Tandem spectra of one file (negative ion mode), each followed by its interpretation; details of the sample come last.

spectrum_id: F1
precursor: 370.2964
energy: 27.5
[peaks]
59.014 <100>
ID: Best ion formula, uncertain: C21H40NO4-. Estimated probability 0.52.
Fragment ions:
m/z 59.014 C2H3O2-

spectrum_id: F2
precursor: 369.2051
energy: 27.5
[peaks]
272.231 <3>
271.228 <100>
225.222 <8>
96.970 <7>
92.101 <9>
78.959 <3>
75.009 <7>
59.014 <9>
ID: Neutral losses: H3PO4 to 271.228. Ranked ion formulas (unconfirmed): C16H34O7P- (score 0.66, explains 71%). The first would be C16H35O7P as [M-H]-. Assuming C16H34O7P-: fragments: 271.228 C16H31O3-, 225.222 C15H29O-, 96.970 H2O4P-, 75.009 C2H3O3-, 59.014 C2H3O2-.

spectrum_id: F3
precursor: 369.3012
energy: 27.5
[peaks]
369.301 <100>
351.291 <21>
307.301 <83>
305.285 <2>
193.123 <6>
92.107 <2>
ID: Likely Docosanedioate, O=C(O)CCCCCCCCCCCCCCCCCCCCC(=O)O or a close isomer (C22H42O4, [M-H]-). Estimated probability 0.75.
Candidates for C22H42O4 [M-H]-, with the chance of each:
Docosanedioate, O=C(O)CCCCCCCCCCCCCCCCCCCCC(=O)O 0.75
something else 0.25
Fragment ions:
m/z 193.123 C12H17O2-
m/z 307.301 C21H39O- (CH2O3 lost)
m/z 351.291 C22H39O3- (H2O lost)
m/z 369.301 precursor

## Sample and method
Species named by the depositors: Cycas revoluta
Mass spectrometer: Q Exactive
Study: Reference metabolome of Cycas revoluta, several tissues, redundant spectra removed
